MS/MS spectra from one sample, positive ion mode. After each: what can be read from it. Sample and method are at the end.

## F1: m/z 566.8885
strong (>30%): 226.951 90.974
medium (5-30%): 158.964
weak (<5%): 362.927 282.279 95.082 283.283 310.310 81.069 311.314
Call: Reads as inorganic or metal-containing ion. Elutes at 1326 s.

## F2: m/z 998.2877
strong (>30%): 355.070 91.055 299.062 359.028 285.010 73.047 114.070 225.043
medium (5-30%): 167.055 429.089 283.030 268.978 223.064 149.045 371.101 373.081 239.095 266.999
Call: Reads as siloxane background ion. Elutes at 1344 s.

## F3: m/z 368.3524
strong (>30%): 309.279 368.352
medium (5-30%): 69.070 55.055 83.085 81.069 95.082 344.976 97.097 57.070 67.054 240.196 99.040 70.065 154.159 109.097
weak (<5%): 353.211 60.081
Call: Fragments with one fitting formula: 83.085 C6H11+, 81.069 C6H9+. Elutes at 1343 s.

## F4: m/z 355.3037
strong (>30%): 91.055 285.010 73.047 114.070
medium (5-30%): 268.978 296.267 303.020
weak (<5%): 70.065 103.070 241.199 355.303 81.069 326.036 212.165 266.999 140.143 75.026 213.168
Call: Tentative composition C21H40NO3+. What was isolated is the M+1 isotope of that ion. Elutes at 1311 s.

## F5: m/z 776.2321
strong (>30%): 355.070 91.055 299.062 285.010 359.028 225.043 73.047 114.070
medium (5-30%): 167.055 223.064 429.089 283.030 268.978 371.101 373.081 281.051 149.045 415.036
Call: Reads as siloxane background ion. Elutes at 1336 s.

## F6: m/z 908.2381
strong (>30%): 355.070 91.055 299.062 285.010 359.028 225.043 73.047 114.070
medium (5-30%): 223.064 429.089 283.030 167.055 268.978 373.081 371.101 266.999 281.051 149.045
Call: Reads as siloxane background ion. Elutes at 1315 s.

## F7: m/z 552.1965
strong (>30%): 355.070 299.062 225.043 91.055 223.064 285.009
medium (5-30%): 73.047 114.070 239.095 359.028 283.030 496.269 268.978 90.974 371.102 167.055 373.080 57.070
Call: Reads as siloxane background ion. Elutes at 1311 s.

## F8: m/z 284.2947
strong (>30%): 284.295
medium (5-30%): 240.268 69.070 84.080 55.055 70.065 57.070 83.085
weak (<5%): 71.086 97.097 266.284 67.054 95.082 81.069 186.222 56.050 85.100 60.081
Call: Fragments with one fitting formula: 83.085 C6H11+, 81.069 C6H9+. Elutes at 1310 s.

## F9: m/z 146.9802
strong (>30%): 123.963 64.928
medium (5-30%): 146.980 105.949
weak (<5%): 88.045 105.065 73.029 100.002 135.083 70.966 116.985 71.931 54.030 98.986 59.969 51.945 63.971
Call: Reads as inorganic or metal-containing ion. Elutes at 1329 s.

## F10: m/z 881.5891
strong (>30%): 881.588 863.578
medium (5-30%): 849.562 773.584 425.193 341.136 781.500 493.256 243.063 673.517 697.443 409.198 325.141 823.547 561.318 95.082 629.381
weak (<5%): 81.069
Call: Fragments with one fitting formula: 81.069 C6H9+. Elutes at 1338 s.

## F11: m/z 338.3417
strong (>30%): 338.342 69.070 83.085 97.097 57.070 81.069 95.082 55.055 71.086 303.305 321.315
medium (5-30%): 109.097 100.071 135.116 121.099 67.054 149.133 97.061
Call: Fragments with one fitting formula: 135.116 C10H15+, 83.085 C6H11+, 81.069 C6H9+. Elutes at 1321 s.

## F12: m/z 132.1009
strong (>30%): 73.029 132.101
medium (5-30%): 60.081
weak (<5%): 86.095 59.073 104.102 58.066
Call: Likely formula C6H13NO2 ([M+H]+, ion C6H14NO2+). Elutes at 1340 s.

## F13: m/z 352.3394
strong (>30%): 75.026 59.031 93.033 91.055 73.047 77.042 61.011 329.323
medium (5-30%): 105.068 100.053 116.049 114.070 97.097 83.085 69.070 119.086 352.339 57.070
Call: Fragments with one fitting formula: 116.049 C8H6N+, 93.033 C6H5O+, 83.085 C6H11+. Elutes at 1313 s.

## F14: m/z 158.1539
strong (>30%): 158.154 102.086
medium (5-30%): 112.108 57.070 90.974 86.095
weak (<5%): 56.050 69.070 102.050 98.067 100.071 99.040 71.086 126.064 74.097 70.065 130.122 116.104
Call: The ion is C9H20NO+. A better scan would help confirm this. Elutes at 1341 s.

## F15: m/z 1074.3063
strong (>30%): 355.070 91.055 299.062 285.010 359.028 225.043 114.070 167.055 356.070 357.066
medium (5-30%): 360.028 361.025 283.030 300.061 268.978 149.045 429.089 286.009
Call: Reads as siloxane background ion. Elutes at 1312 s.

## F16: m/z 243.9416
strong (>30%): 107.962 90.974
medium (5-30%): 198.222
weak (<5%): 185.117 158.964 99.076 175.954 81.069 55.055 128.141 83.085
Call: Reads as inorganic or metal-containing ion. Elutes at 1322 s.

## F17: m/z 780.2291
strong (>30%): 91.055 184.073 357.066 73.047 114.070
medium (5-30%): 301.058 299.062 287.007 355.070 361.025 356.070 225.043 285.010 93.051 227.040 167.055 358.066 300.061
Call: Fragments with one fitting formula: 167.055 C6H7N4O2+. Elutes at 1333 s.

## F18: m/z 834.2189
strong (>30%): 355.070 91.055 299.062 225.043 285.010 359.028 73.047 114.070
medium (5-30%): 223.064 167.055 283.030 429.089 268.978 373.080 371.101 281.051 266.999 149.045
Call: Reads as siloxane background ion. Elutes at 1323 s.

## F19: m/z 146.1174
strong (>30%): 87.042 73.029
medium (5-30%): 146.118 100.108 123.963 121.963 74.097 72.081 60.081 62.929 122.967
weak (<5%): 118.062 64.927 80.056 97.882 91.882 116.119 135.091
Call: The ion is C7H16NO2+. Much of the strong signal is not assigned to this ion. Elutes at 1319 s.

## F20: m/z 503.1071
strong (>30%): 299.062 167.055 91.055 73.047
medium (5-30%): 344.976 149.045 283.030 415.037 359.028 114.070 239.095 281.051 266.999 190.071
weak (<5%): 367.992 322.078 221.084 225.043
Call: Fragments with one fitting formula: 167.055 C6H7N4O2+, 149.045 C6H5N4O+. Elutes at 1329 s.

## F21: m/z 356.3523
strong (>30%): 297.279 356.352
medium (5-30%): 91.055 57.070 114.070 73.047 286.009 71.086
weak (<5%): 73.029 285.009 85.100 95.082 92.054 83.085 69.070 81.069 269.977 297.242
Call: Tentative composition C22H46NO2+. This ion alone may not settle the call. Elutes at 1339 s.

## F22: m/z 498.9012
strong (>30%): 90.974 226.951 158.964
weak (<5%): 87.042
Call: Reads as salt cluster ion (C7H3O10F6Na6+). Elutes at 1314 s.

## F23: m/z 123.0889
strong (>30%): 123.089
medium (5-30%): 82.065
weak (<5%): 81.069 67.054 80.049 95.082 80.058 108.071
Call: No confident match or formula. Elutes at 1330 s.

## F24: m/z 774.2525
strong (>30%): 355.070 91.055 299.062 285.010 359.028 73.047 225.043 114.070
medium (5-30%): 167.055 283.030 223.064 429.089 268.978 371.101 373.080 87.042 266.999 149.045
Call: Reads as siloxane background ion. Elutes at 1314 s.

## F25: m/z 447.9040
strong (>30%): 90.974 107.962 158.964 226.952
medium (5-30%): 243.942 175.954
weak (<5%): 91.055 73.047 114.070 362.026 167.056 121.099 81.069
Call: Reads as inorganic or metal-containing ion. Elutes at 1334 s.

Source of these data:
Organism or sample type: Caenorhabditis elegans
Acquired on: Q Exactive HF
Preparation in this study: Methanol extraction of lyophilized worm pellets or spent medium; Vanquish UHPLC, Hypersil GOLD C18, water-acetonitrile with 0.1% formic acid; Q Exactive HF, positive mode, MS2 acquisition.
Method: positive ion mode
Material: worm body (endo-metabolome)
Genotype: cest-33 mutant
Study: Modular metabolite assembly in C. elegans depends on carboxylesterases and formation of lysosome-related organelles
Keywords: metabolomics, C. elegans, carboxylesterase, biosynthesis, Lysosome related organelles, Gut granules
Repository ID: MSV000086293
